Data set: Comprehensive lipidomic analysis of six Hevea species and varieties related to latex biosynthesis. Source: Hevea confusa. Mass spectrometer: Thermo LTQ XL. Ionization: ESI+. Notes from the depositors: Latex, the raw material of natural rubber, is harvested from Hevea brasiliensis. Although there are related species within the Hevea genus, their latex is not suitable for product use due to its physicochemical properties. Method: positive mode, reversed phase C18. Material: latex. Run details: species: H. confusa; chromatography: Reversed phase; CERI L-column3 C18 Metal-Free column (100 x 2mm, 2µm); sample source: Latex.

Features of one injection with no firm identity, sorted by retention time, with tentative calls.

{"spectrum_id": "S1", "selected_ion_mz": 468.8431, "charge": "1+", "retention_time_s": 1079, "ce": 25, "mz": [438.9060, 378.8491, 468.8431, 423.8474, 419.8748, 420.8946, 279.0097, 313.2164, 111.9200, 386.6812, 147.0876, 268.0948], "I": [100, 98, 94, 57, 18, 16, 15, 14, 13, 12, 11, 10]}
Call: Likely inorganic or metal-containing ion. Confidence 0.65.

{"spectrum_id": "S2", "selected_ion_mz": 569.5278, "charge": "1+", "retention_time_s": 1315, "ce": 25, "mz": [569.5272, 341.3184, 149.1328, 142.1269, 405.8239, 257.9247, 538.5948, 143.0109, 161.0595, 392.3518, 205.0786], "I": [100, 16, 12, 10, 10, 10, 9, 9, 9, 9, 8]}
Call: Tentative composition C39H69O2+.

{"spectrum_id": "S3", "selected_ion_mz": 980.7523, "charge": "1+", "retention_time_s": 1523, "ce": 25, "mz": [291.2310, 655.4918, 963.7247, 347.2581, 894.7289, 658.8539, 265.0656, 614.0836, 200.9080, 115.9595, 809.0757, 597.6399, 741.0059, 838.8596, 269.8242, 271.9825, 265.1459, 439.4980], "I": [100, 33, 28, 14, 11, 9, 8, 8, 7, 7, 7, 7, 7, 7, 7, 6, 6, 6], "annotation": ["C19H31O2+", "C41H67O6+", "C60H99O9+ (loss of NH3)", "C25H33N+•", "", "", "", "", "", "", "", "", "", "", "", "", "", ""]}
Call: Tentative composition C60H102NO9+. Confidence 0.53.
Chance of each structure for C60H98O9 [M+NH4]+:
CCCCCc1cc(C)c(CCCCCCCCC(=O)OCC(COC(=O)CCCCCCCCc2oc(CCCCC)cc2C)OC(=O)CCCCCCCCc2oc(CCCCC)cc2C)o1 (in silico) 21%
something else 79%

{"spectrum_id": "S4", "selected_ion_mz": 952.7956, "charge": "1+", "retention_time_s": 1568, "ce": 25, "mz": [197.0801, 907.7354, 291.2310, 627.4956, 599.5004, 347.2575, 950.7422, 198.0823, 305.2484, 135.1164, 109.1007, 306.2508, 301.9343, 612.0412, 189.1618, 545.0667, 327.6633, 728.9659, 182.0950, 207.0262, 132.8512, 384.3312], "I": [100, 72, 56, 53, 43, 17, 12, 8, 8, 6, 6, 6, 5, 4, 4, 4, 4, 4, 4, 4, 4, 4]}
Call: Losses from the precursor: C2H7N to 907.7354. Small ions: 135.1164 C10H15+, 109.1007 C8H13+.

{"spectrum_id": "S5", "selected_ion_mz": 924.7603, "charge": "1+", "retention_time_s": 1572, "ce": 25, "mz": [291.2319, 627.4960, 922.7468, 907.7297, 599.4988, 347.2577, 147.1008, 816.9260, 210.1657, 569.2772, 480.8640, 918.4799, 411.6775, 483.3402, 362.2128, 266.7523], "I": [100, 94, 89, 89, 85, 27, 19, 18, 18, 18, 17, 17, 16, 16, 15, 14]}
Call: Losses from the precursor: NH3 to 907.7297. Small ions: 147.1008 C7H15O3+.

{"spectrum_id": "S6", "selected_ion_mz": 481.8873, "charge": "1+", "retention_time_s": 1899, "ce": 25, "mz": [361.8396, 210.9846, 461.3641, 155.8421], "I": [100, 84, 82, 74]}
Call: Likely inorganic or metal-containing ion. Confidence 0.65.
